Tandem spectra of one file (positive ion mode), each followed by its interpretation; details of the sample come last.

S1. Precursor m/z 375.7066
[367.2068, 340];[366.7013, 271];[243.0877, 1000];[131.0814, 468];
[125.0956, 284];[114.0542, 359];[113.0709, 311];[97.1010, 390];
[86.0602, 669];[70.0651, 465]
Small ions: 131.0814 C5H11N2O2+, 114.0542 C5H8NO2+, 113.0709 C5H9N2O+, 97.1010 C7H13+, 86.0602 C4H8NO+, 70.0651 C4H8N+. RT = 237 s

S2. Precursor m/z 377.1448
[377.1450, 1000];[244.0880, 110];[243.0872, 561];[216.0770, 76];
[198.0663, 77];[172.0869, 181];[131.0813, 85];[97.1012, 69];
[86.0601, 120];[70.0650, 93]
Tentatively Riboflavin, Cc1cc2nc3c(=O)[nH]c(=O)nc-3n(CC(O)C(O)C(O)CO)c2cc1C (C17H20N4O6, [M+H]+). Confidence 0.66. RT = 243 s.
Annotated peaks: 70.0650 C4H8N+ | 86.0601 C4H8NO+ | 97.1012 C7H13+ | 131.0813 C5H11N2O2+ | 172.0869 C10H10N3+ | 198.0663 C11H8N3O+ | 216.0770 C11H10N3O2+ | 377.1450 C17H21N4O6+ precursor
Possible structures for C17H20N4O6 [M+H]+ (probability): Riboflavin, Cc1cc2nc3c(=O)[nH]c(=O)nc-3n(CC(O)C(O)C(O)CO)c2cc1C (0.66) | Cc1cc2nc(-c3nnco3)c(=O)n(CC(O)C(O)C(O)CO)c2cc1C (0.11) | Cc1cccc2c1nc1c(=O)n(C)c(=O)nc-1n2CC(O)C(O)C(O)CO (0.06) | Cc1cc2nc3[nH]c(=O)n(CC(O)C(O)C(O)CO)c(=O)c3nc2cc1C (0.06) | something else (0.11)

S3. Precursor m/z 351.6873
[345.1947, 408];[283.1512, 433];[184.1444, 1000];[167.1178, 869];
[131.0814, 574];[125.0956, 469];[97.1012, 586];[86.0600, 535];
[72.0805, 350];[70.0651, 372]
Small ions: 131.0814 C5H11N2O2+, 97.1012 C7H13+, 86.0600 C4H8NO+, 72.0805 C4H10N+, 70.0651 C4H8N+. RT = 241 s

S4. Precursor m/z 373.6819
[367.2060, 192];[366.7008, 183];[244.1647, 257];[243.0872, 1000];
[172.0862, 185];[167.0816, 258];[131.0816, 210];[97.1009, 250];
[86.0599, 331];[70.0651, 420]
Small ions: 172.0862 C10H10N3+, 97.1009 C7H13+, 86.0599 C4H8NO+, 70.0651 C4H8N+. RT = 245 s

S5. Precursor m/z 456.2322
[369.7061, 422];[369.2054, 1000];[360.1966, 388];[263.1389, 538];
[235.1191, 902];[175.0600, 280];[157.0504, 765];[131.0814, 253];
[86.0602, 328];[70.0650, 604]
Small ions: 131.0814 C5H11N2O2+, 86.0602 C4H8NO+, 70.0650 C4H8N+. RT = 261 s

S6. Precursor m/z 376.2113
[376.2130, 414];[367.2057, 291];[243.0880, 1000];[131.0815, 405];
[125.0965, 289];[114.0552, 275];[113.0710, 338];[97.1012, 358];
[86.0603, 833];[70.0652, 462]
Small ions: 125.0965 C8H13O+, 114.0552 C5H8NO2+, 113.0710 C5H9N2O+, 97.1012 C7H13+, 86.0603 C4H8NO+, 70.0652 C4H8N+. RT = 238 s

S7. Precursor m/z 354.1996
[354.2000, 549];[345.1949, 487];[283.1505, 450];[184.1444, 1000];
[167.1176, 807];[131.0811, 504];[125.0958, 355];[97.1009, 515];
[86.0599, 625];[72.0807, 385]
Small ions: 131.0811 C5H11N2O2+, 97.1009 C7H13+, 86.0599 C4H8NO+, 72.0807 C4H10N+. RT = 243 s

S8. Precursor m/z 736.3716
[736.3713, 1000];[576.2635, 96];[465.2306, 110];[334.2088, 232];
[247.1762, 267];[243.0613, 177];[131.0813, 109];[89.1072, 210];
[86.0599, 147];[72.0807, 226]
Small ions: 131.0813 C5H11N2O2+, 89.1072 C4H13N2+, 86.0599 C4H8NO+, 72.0807 C4H10N+. RT = 242 s

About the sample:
Sample origin: Burkholderia cenocepacia
Mass spectrometer: impact II
Medium: M9 minimal medium
Method: positive mode, impact II
Extract: C18 SPE
Genotype: hmgA mutant (pyomelanin-producing)
Strain: K56-2
Title: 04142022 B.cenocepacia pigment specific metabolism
